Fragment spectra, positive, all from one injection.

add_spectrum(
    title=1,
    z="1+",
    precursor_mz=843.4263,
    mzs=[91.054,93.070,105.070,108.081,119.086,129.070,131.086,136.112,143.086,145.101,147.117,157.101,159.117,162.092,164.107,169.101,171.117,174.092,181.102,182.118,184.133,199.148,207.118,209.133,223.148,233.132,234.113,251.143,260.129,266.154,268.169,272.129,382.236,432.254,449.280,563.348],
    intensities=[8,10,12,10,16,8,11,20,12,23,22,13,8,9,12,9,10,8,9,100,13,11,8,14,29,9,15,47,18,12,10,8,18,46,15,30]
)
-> Ion formula probably C44H63N2O14+. Estimated probability 0.67. RT 4.5 min.
Peaks: m/z 563.348 C34H47N2O5+ | m/z 449.280 C28H37N2O3+ | m/z 432.254 C28H34NO3+ | m/z 382.236 C21H34O6+• | m/z 272.129 C16H18NO3+ | m/z 268.169 C18H22NO+ | m/z 266.154 C18H20NO+ | m/z 260.129 C15H18NO3+ | m/z 251.143 C18H19O+ | m/z 234.113 C13H16NO3+ | m/z 233.132 C18H17+ | m/z 223.148 C17H19+ | m/z 209.133 C16H17+ | m/z 199.148 C15H19+ | m/z 184.133 C10H18NO2+ | m/z 182.118 C10H16NO2+ | m/z 181.102 C14H13+ | m/z 174.092 C11H12NO+ | m/z 171.117 C13H15+ | m/z 169.101 C13H13+ | m/z 164.107 C10H14NO+ | m/z 162.092 C10H12NO+ | m/z 159.117 C12H15+ | m/z 157.101 C12H13+ | m/z 147.117 C11H15+ | m/z 145.101 C11H13+ | m/z 143.086 C11H11+ | m/z 136.112 C9H14N+ | m/z 131.086 C10H11+ | m/z 129.070 C10H9+ | m/z 119.086 C9H11+ | m/z 108.081 C7H10N+ | m/z 105.070 C8H9+ | m/z 93.070 C7H9+ | m/z 91.054 C7H7+

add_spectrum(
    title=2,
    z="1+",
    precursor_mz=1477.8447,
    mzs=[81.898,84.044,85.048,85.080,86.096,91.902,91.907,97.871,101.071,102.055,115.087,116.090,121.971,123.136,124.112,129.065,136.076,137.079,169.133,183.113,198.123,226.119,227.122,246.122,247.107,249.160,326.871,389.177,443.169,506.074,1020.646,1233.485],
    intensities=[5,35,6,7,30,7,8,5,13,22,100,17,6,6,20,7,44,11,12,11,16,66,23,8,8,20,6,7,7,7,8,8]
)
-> Tentatively CCC(C)CCCCCCCCCCCCC(=O)NC(CCC(=O)O)C(=O)NC(CCCN)C(=O)NC1Cc2ccc(cc2)OC(=O)C(C(C)CC)NC(=O)C(Cc2ccc(O)cc2)NC(=O)C(CCC(N)=O)NC(=O)C2CCCN2C(=O)C(C)(C)NC(=O)C(CCC(=O)O)NC(=O)C(C(C)O)NC1=O or a related isomer (C74H114N12O19, [M+H]+). The selected precursor is its M+2 isotope peak. Estimated probability 0.51. RT 5.1 min.

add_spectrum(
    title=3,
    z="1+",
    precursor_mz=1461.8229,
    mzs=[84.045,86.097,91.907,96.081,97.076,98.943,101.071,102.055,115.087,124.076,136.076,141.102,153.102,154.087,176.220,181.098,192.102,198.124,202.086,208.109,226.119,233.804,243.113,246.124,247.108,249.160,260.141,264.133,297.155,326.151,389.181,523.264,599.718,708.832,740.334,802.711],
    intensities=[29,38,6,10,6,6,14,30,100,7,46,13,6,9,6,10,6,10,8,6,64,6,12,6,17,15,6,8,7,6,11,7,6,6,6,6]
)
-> Tentatively CCC(C)C1NC(=O)C(Cc2ccc(O)cc2)NC(=O)C(CCC(N)=O)NC(=O)C2CCCN2C(=O)C(C(C)C)NC(=O)C(CCC(=O)O)NC(=O)C(C(C)O)NC(=O)C(NC(=O)C(CCCN)NC(=O)C(CCC(=O)O)NC(=O)CCCCCCCCCCCC(C)C)Cc2ccc(cc2)OC1=O or a related isomer (C73H112N12O19, [M+H]+). Estimated probability 0.52. RT 5.2 min.
Peaks: m/z 326.151 C18H20N3O3+ | m/z 249.160 C14H21N2O2+ | m/z 247.108 C13H15N2O3+ | m/z 246.124 C13H16N3O2+ | m/z 243.113 C14H15N2O2+ | m/z 226.119 C10H16N3O3+ | m/z 202.086 C12H12NO2+ | m/z 198.124 C9H16N3O2+ | m/z 192.102 C11H14NO2+ | m/z 181.098 C9H13N2O2+ | m/z 154.087 C8H12NO2+ | m/z 153.102 C8H13N2O+ | m/z 141.102 C7H13N2O+ | m/z 136.076 C8H10NO+ | m/z 124.076 C7H10NO+ | m/z 115.087 C5H11N2O+ | m/z 102.055 C4H8NO2+ | m/z 101.071 C4H9N2O+ | m/z 97.076 C5H9N2+ | m/z 96.081 C6H10N+ | m/z 86.097 C5H12N+ | m/z 84.045 C4H6NO+

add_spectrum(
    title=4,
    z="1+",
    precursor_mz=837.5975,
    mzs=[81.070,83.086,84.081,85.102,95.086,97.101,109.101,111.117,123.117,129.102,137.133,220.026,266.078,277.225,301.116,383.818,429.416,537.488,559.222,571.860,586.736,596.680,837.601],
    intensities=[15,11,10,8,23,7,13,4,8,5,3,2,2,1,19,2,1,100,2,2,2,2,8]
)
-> Ion C43H86N2O11P+, likely [M+H]+ of C43H85N2O11P; structure open. Class: Glycerophospholipids. Estimated probability 0.82. RT 5.5 min.
Structure candidates for C43H85N2O11P [M+H]+, most likely first: CCCCCCCCCCCCCCCC(=O)OC(COC(=O)CCCCCCCCCCCCCC)COP(=O)(O)OCC(O)COC(=O)C(N)CCCCN (0.17) | CCCCCCCCCCCCCCCC(=O)OCC(COP(=O)(O)OCC(O)COC(=O)C(N)CCCCN)OC(=O)CCCCCCCCCCCCCC (in silico) (0.06) | other (0.77)
Peaks: m/z 837.601 precursor | m/z 537.488 C34H65O4+ | m/z 301.116 C9H22N2O7P+ | m/z 129.102 C6H13N2O+ | m/z 123.117 C9H15+ | m/z 111.117 C8H15+ | m/z 109.101 C8H13+ | m/z 97.101 C7H13+ | m/z 95.086 C7H11+ | m/z 85.102 C6H13+ | m/z 84.081 C5H10N+ | m/z 83.086 C6H11+ | m/z 81.070 C6H9+

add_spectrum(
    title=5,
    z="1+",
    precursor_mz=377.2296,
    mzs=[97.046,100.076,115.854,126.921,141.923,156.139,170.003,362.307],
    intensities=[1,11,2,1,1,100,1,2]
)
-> By mass alone: 156.139 C9H18NO+, 100.076 C5H10NO+. RT 5.7 min.

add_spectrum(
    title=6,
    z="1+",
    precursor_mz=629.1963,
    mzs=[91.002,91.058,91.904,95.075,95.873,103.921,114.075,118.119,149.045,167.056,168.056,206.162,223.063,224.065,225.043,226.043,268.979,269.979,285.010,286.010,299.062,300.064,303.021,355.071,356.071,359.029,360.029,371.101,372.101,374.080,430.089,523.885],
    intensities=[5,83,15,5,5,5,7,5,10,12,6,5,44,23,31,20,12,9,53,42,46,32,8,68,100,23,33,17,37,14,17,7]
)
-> By mass alone: 168.056 C10H6N3+, 149.045 C5H9O5+. RT 5.8 min.

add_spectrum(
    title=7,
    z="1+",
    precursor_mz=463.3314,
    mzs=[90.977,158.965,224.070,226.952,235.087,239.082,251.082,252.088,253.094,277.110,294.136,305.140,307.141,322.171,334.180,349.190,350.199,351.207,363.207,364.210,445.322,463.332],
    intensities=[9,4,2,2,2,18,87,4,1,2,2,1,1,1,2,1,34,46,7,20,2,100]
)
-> Tentatively 1,4-bis(octylamino)anthracene-9,10-dione, CCCCCCCCNc1ccc(NCCCCCCCC)c2c1C(=O)c1ccccc1C2=O or a related isomer (C30H42N2O2, [M+H]+). Estimated probability 0.53. RT 6.7 min.
Structure candidates for C30H42N2O2 [M+H]+, most likely first: 1,4-bis(octylamino)anthracene-9,10-dione, CCCCCCCCNc1ccc(NCCCCCCCC)c2c1C(=O)c1ccccc1C2=O (0.26) | 1,4-bis(2-ethylhexylamino)anthracene-9,10-dione, CCCCC(CC)CNc1ccc(NCC(CC)CCCC)c2c1C(=O)c1ccccc1C2=O (0.26) | other (0.48)
Peaks: m/z 463.332 precursor | m/z 363.207 C23H27N2O2+ | m/z 351.207 C22H27N2O2+ | m/z 350.199 C22H26N2O2+• | m/z 251.082 C15H11N2O2+ | m/z 239.082 C14H11N2O2+

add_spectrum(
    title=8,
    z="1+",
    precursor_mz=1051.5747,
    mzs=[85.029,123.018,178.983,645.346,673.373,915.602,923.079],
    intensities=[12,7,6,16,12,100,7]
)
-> By mass alone: 123.018 C5H3N2O2+, 85.029 C4H5O2+. RT 6.9 min.

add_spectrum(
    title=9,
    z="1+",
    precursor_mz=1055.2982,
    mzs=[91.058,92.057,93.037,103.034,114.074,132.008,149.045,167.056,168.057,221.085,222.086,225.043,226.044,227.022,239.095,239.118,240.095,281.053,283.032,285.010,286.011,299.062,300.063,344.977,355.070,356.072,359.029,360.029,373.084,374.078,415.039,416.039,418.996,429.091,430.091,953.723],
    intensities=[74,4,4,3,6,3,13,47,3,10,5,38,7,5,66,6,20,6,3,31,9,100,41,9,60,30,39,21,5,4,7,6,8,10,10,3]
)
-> Likely siloxane background ion. Estimated probability 0.95. RT 7.2 min.

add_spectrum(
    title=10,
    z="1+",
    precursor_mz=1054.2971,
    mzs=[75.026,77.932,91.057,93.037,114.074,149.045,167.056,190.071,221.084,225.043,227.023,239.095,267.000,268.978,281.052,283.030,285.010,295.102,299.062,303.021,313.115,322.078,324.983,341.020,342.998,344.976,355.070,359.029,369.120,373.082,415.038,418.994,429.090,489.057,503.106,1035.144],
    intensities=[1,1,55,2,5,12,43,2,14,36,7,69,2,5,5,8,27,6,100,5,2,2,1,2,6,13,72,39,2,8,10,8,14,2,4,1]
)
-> Likely siloxane background ion. Estimated probability 0.95. RT 7.4 min.

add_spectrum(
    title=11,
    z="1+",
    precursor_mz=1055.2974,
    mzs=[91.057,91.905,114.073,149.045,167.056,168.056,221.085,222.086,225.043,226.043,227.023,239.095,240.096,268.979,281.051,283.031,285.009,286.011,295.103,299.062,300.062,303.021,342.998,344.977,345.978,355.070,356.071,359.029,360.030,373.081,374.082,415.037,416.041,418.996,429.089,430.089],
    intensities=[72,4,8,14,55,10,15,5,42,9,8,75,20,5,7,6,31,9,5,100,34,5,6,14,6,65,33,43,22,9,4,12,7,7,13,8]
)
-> Likely siloxane background ion. Estimated probability 0.95. RT 7.5 min.

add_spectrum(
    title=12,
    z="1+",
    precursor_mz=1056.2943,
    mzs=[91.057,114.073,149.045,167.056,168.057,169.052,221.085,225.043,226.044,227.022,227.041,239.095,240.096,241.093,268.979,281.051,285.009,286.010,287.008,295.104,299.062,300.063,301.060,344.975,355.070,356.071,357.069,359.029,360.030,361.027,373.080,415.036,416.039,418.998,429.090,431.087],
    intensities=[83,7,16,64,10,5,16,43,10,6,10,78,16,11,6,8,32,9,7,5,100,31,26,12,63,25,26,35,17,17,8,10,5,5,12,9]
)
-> Likely siloxane background ion. Estimated probability 0.95. RT 7.6 min.

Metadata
Species: Bacillus subtilis
Mass spectrometer: Q Exactive
Dataset: Bacillus-Fungus interaction IV
